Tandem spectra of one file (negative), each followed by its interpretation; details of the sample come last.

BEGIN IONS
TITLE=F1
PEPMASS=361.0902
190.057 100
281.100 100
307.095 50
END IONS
Tentative composition C18H17O8-. Another ion of the same compound would help confirm this. Some main peaks are unassigned, so the spectrum may be mixed. tR 3.4 min.

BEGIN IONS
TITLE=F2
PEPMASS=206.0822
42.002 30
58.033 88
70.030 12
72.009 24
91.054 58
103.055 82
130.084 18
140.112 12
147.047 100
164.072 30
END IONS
Composition C11H12NO3-; not identified further. This scan alone may not settle the call. Some main peaks are unassigned, so the spectrum may be mixed. tR 3.4 min.

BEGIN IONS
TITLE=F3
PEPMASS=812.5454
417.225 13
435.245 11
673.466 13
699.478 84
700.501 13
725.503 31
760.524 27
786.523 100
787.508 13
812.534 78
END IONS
Tentatively the lipid PS 38:3 (C44H80NO10P, [M-H]-). tR 3.3 min.
Assigned peaks: 786.523 C42H77NO10P- (loss of C2H2)

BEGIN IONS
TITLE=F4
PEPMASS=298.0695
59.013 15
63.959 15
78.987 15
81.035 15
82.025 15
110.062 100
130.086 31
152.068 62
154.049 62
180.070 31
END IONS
Small ions: 110.062 C6H8NO-, 81.035 C5H5O-, 59.013 C2H3O2-. tR 3.8 min.

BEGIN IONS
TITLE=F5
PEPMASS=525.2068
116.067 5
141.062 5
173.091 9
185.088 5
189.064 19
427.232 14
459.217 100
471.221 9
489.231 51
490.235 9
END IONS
Mass differences fit HCl to 489.231. The spectrum may be mixed. tR 3.5 min.

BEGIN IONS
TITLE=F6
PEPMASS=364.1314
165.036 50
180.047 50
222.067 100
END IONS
Tentative composition C17H19FN3O5-. tR 3.6 min.
Assigned peaks: 180.047 C9H7FNO2-; 222.067 C10H9FN3O2-
Candidates for C16H18FN3O3 [M+HCOO]-, with the chance of each: Norfloxacin, CCn1cc(C(=O)O)c(=O)c2cc(F)c(N3CCNCC3)cc21: 0.41; other: 0.59

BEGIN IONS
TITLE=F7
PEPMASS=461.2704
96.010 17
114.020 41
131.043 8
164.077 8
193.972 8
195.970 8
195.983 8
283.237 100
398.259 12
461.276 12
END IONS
Small ions: 114.020 C4H4NO3-, 96.010 C4H2NO2-. The spectrum may be mixed. tR 3.3 min.

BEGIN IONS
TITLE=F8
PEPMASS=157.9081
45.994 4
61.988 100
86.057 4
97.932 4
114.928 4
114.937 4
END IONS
Likely inorganic or metal-containing ion. The spectrum may be mixed. tR 3.8 min.

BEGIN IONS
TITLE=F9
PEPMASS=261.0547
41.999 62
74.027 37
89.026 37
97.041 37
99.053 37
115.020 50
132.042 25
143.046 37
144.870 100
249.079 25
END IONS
Small ions: 97.041 C4H5N2O-. The spectrum may be mixed. tR 3.8 min.

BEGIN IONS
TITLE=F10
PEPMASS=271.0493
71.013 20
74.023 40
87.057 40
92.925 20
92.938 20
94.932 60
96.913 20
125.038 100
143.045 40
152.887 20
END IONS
Small ions: 87.057 C3H7N2O-, 71.013 C3H3O2-. tR 3.6 min.

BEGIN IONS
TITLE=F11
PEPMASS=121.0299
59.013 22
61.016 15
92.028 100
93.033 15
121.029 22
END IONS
Tentatively 4-hydroxybenzaldehyde, O=Cc1ccc(O)cc1 or a related isomer (C7H6O2, [M-H]-). tR 3.8 min.
Candidates for C7H6O2 [M-H]-, with the chance of each: 4-hydroxybenzaldehyde, O=Cc1ccc(O)cc1: 0.25; 3-Hydroxybenzaldehyde, O=Cc1cccc(O)c1: 0.13; 2-Hydroxybenzaldehyde, O=Cc1ccccc1O: 0.11; other: 0.51

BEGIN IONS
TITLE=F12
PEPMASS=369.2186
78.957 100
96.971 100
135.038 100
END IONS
Tentative composition C20H34O4P-. This scan alone may not settle the call. The spectrum may be mixed. tR 3.5 min.
Assigned peaks: 96.971 H2O4P-
Candidates for C20H35O4P [M-H]-, with the chance of each: CC(C)=CCCC(C)=CCCC(C)=CCCC(C)=CCOP(=O)(O)O: 0.14; C=C(C)C(CC=C(C)CCC=C(C)C)CCC(C)=CCOP(=O)(O)O: 0.06; CC(C)=CCCC(C)=CCC(C=C(C)CCC=C(C)C)OP(=O)(O)O: 0.04; bis[(2E)-3,7-dimethylocta-2,6-dienyl] hydrogen phosphate, CC(C)=CCCC(C)=CCOP(=O)(O)OCC=C(C)CCC=C(C)C: 0.03; other: 0.73

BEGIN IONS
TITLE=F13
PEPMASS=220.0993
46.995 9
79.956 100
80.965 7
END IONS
Formula candidates: C9H18NO3S- 0.58. Top candidate: [M-H]- of C9H19NO3S. tR 3.2 min.

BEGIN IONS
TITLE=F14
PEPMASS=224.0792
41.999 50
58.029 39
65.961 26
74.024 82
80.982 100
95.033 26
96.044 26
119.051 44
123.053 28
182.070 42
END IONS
Small ions: 74.024 C2H4NO2-, 58.029 C2H4NO-. Commonly read as 74.024 (glycinate), though other structures fit. tR 3.8 min.

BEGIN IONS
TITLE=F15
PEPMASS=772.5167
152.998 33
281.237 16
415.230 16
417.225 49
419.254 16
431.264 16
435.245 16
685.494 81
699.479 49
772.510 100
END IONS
Tentative composition C41H75NO10P-. This scan alone may not settle the call. tR 3.3 min.
Assigned peaks: 415.230 C28H31O3-; 772.510 C41H75NO10P- (precursor)

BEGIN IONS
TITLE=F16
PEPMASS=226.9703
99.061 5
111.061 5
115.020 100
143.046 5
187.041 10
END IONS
Unassigned. The spectrum may be mixed. tR 3.9 min.

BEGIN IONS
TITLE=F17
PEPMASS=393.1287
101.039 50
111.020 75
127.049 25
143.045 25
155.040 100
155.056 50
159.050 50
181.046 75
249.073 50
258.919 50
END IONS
Tentative composition C16H20F3N2O6-. Another ion of the same compound would help confirm this. tR 3.9 min.
Assigned peaks: 101.039 C8H5-; 127.049 C3H6F3N2-; 155.056 C4H11O6-

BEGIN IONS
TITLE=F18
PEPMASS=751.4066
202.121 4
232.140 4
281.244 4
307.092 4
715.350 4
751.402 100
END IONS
Tentatively the lipid PI 27:2;O (C36H65O14P, [M-H]-). tR 3.5 min.

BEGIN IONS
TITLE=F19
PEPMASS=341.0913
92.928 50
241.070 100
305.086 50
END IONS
Tentative composition C15H18ClN2O5-. Another ion of the same compound would help confirm this. tR 3.4 min.

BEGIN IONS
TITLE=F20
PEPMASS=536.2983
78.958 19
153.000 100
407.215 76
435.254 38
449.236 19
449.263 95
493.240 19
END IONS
Tentative composition C25H47NO9P-. tR 3.9 min.

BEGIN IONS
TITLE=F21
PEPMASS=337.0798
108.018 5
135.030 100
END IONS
Formula candidates: C13H13N4O7- 0.30. tR 3.5 min.

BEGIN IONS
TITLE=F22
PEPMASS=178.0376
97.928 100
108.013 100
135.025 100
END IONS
Tentative composition C6H4N5O2-. Some main peaks are unassigned, so the spectrum may be mixed. tR 3.3 min.

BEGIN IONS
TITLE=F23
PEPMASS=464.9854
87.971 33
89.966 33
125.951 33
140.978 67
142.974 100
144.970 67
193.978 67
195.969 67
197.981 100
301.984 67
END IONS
Likely inorganic or metal-containing ion. The spectrum may be mixed. tR 3.4 min.

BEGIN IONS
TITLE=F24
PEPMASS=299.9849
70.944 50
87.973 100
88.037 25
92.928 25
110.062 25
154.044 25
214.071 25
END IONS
[M+Cl]- of C10H7N3O4S; best candidate, uncertain: Tizoxanide, O=C(Nc1ncc([N+](=O)[O-])s1)c1ccccc1O. Some main peaks are unassigned, so the spectrum may be mixed. The spectrum may be mixed. tR 3.7 min.

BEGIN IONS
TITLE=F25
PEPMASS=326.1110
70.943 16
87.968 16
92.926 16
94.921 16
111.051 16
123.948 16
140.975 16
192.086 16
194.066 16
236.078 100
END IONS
Tentative composition C11H21N2O7S-. What was isolated is the M+1 isotope of that ion. The spectrum may be mixed. tR 3.6 min.

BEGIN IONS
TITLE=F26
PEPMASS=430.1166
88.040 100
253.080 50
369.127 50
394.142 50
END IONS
Tentative composition C21H21ClN3O5-. tR 3.4 min.
Assigned peaks: 88.040 C3H6NO2-; 253.080 C17H14Cl-; 394.142 C21H20N3O5- (loss of HCl)
Candidates for C19H18ClN3O3 [M+CH3COO]-, with the chance of each: Camazepam, CN(C)C(=O)OC1N=C(c2ccccc2)c2cc(Cl)ccc2N(C)C1=O: 0.30; other: 0.70

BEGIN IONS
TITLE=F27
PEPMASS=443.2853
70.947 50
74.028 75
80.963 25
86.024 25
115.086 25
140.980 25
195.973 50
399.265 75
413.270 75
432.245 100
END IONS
Small ions: 86.024 C3H4NO2-. tR 3.6 min.

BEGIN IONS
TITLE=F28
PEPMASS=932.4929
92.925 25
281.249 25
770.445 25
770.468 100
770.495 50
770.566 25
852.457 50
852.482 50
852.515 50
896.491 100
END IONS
Unassigned. The spectrum may be mixed. tR 3.4 min.

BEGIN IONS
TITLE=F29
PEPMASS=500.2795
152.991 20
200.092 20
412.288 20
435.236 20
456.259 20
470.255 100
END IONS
Tentative composition C25H43NO7P-. Another ion of the same compound would help confirm this. Some main peaks are unassigned, so the spectrum may be mixed. tR 3.9 min.

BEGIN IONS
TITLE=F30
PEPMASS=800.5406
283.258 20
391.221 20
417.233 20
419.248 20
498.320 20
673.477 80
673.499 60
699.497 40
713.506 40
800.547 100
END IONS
Tentative composition C43H79NO10P-. This scan alone may not settle the call. tR 3.4 min.
Assigned peaks: 498.320 C23H49NO8P-; 699.497 C39H72O8P-; 800.547 C43H79NO10P- (precursor)

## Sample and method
Species: Homo sapiens
Instrument: ABI Sciex 6600 TripleTOF
Material: Cultured cells
Strain: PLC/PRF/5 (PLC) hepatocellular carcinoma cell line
Genotype: wild type
Sample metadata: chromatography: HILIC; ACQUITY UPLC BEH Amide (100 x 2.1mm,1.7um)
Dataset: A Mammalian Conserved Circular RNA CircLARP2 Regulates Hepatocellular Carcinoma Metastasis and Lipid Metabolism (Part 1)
